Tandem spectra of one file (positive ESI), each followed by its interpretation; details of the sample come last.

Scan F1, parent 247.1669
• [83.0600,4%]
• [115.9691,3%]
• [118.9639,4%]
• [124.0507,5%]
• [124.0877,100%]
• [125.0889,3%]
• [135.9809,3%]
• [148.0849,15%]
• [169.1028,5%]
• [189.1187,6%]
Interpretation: Ion formula C12H19N6+; adduct and structure open. A better scan would help confirm this. (p = 0.97). Elutes at 11.1 min.
Assigned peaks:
- 124.0877 = C6H10N3+

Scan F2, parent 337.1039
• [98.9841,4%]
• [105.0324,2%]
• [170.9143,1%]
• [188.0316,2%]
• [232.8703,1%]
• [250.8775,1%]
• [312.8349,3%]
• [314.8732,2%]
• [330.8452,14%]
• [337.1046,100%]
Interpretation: Best ion formula, uncertain: C18H18NaO5+. This ion alone may not settle the call. Elutes at 11.4 min.

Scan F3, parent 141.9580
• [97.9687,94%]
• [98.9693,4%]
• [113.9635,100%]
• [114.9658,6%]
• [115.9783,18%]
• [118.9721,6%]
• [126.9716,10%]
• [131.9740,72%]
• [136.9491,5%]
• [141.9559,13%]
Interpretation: Likely inorganic or metal-containing ion. (p = 0.80). Elutes at 11.2 min.

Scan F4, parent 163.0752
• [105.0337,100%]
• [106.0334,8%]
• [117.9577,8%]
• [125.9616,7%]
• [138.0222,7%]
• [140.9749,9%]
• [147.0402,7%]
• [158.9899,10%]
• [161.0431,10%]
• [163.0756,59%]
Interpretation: Ion C10H11O2+, likely [M+H]+ of C10H10O2; structure open. (p = 0.83). Elutes at 11.3 min.
Assigned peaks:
- 105.0337 = C7H5O+ (C3H6O lost)
- 163.0756 = C10H11O2+ (precursor)
Structure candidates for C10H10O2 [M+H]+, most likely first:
- 3-methyl-2,4-benzodioxepine, CC1OC=c2ccccc2=CO1 39%
- 1-(7-methoxycyclohepta-1,3,4,6-tetraen-1-yl)ethanone, COC1=CC=C=CC=C1C(C)=O 11%
- Benzoylacetone, CC(=O)CC(=O)c1ccccc1 10%
- Allyl benzoate, C=CCOC(=O)c1ccccc1 8%
- not listed 32%

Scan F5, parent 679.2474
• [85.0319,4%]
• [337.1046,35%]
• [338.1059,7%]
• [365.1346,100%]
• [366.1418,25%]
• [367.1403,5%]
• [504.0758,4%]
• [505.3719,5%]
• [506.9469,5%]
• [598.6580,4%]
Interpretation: Best ion formula, uncertain: C35H35N8O5S+. A better scan would help confirm this. (p = 0.73). Elutes at 12.0 min.
Structure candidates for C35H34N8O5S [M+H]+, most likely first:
- [C-]#[N+]C(=Cc1cc2c(s1)-c1ccc(N(C)CCOC(=O)NCc3ccc(COc4nc(N)nc5nc[nH]c45)cc3)cc1C2(C)C)C(=O)OC 13%
- COC(=O)C(C#N)=Cc1cc2c(s1)-c1ccc(N(C)CCOC(=O)NCc3ccc(COc4nc(N)nc5nc[nH]c45)cc3)cc1C2(C)C 6%
- not listed 81%

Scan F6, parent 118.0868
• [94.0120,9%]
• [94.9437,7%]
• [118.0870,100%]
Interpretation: Best ion formula, uncertain: C5H12NO2+. A better scan would help confirm this. Elutes at 11.7 min.

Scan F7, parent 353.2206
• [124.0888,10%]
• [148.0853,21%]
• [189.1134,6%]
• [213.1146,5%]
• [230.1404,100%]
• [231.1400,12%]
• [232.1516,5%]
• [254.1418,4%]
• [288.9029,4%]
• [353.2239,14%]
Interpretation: Formula candidates: C22H29N2O2+, score 0.12. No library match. Elutes at 11.1 min.

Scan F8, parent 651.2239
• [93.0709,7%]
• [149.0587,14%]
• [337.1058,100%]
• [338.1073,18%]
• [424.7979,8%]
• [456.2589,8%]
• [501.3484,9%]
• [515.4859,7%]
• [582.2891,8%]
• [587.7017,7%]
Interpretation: Best ion formula, uncertain: C36H36NaO10+. A better scan would help confirm this. (p = 0.78). Elutes at 11.4 min.
Assigned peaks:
- 149.0587 = C9H9O2+

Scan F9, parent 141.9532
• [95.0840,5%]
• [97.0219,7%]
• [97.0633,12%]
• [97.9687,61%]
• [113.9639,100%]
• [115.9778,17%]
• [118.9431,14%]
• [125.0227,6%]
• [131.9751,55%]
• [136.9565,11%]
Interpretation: Likely inorganic or metal-containing ion. (p = 0.80). Elutes at 11.6 min.

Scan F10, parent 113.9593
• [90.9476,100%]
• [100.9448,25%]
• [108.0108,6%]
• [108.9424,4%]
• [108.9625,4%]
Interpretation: Likely inorganic or metal-containing ion. (p = 0.80). Elutes at 11.9 min.

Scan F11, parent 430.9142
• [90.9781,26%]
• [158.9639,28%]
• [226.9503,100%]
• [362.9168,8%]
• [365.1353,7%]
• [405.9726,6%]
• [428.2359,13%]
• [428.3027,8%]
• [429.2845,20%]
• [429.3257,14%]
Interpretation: Likely inorganic or metal-containing ion. (p = 0.80). Elutes at 11.0 min.

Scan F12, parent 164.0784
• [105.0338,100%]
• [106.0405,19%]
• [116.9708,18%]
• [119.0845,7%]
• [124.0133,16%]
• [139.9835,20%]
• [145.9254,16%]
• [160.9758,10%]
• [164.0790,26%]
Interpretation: Best ion formula, uncertain: C10H11O2+. The selected precursor is its M+1 isotope peak. (p = 0.81). Elutes at 11.6 min.

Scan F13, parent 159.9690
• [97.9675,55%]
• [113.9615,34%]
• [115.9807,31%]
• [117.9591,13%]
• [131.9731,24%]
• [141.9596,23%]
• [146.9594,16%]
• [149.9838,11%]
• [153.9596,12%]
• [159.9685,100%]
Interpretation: Likely inorganic or metal-containing ion. (p = 0.65). Elutes at 11.1 min.

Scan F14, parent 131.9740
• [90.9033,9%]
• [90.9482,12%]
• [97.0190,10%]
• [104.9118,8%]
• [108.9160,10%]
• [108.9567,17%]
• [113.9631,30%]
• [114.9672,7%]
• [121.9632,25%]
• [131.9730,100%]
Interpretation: Likely inorganic or metal-containing ion. (p = 0.65). Elutes at 11.1 min.

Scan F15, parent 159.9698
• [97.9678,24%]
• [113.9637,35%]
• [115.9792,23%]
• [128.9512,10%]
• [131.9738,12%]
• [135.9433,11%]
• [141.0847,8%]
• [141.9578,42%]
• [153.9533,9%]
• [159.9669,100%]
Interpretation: Likely inorganic or metal-containing ion. (p = 0.80). Elutes at 12.0 min.

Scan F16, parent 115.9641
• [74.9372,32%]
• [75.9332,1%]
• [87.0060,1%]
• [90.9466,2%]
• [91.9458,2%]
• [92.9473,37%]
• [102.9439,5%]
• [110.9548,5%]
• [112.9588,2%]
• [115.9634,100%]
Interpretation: Likely inorganic or metal-containing ion. (p = 0.80). Elutes at 11.1 min.

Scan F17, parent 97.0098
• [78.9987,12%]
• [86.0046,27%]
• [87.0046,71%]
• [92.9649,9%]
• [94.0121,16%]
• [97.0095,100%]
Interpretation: Best ion formula, uncertain: C2H3F2O2+. Elutes at 11.1 min.

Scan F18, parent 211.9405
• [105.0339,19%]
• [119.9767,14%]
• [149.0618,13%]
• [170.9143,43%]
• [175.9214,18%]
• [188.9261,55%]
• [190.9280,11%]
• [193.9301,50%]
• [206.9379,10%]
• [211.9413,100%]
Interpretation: Likely inorganic or metal-containing ion. (p = 0.65). Elutes at 11.1 min.

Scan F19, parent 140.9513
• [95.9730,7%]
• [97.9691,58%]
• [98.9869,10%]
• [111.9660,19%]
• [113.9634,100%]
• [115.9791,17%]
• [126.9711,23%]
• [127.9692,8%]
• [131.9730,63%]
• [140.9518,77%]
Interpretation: Likely inorganic or metal-containing ion. (p = 0.80). Elutes at 11.2 min.

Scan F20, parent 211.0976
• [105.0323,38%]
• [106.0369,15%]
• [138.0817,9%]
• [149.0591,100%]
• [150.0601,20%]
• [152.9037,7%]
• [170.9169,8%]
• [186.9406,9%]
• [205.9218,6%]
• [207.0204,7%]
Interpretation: [M+H]+ of C11H14O4; best candidate, uncertain: 2-(2-Hydroxyethoxy)ethyl benzoate, O=C(OCCOCCO)c1ccccc1. A better scan would help confirm this. (p = 0.68). Elutes at 12.0 min.
Assigned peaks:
- 149.0591 = C9H9O2+ (C2H6O2 lost)
Structure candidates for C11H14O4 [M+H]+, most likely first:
- 2-(2-Hydroxyethoxy)ethyl benzoate, O=C(OCCOCCO)c1ccccc1 68%
- not listed 32%

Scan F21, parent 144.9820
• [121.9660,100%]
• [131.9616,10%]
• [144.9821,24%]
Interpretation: Likely inorganic or metal-containing ion. (p = 0.80). Elutes at 11.0 min.

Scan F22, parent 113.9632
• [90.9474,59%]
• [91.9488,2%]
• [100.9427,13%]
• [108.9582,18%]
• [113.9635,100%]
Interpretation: Probably not a sample metabolite as such: iron adduct ion, FeC2H4NO+. A better scan would help confirm this. (p = 0.94). Elutes at 11.1 min.

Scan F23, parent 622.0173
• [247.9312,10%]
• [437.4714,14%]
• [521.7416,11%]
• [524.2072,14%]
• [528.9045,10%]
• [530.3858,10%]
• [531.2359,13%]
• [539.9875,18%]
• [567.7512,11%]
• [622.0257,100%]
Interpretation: Likely inorganic or metal-containing ion. (p = 0.65). Elutes at 11.5 min.

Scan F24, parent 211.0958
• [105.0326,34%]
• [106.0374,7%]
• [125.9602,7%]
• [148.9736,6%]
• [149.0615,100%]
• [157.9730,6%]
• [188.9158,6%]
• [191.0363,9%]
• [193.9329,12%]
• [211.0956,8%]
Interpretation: Ion formula C11H15O4+; adduct and structure open. A better scan would help confirm this. Some main peaks are unassigned, so the spectrum may be mixed. Elutes at 11.5 min.

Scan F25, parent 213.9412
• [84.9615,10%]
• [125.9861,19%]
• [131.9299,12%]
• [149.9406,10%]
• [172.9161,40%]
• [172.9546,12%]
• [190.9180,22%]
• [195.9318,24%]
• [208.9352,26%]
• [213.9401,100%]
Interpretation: Likely inorganic or metal-containing ion. (p = 0.65). Elutes at 11.1 min.

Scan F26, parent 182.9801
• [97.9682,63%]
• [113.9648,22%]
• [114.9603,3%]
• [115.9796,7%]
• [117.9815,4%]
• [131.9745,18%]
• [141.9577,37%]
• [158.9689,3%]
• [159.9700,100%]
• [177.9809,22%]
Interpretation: Likely inorganic or metal-containing ion. (p = 0.80). Elutes at 12.2 min.

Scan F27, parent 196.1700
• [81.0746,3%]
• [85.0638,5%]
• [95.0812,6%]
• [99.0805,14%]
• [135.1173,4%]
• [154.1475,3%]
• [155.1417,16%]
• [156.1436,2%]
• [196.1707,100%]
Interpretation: Best ion formula, uncertain: C12H22NO+. A better scan would help confirm this. Elutes at 11.0 min.

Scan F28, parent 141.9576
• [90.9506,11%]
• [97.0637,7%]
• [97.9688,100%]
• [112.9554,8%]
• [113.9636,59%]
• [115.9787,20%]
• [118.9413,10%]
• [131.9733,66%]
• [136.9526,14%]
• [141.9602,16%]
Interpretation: Likely inorganic or metal-containing ion. (p = 0.80). Elutes at 12.0 min.

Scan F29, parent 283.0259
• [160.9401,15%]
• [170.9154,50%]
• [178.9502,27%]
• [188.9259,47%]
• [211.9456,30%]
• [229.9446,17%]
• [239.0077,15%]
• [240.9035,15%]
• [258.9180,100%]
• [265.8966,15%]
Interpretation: Likely inorganic or metal-containing ion. (p = 0.65). Elutes at 11.3 min.

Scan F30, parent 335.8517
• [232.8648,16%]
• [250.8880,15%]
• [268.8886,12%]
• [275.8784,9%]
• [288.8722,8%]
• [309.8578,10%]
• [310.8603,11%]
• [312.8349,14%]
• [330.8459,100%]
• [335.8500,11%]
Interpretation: Likely inorganic or metal-containing ion. (p = 0.65). Elutes at 11.3 min.

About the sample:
MS platform: maXis
Preparation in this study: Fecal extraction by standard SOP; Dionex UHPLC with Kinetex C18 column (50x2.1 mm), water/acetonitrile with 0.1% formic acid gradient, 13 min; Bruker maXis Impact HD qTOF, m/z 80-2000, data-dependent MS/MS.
Run details: run type: pooled QC
Dataset: Danone fermentation study
Tags: fecal, fermentation, fermented foods
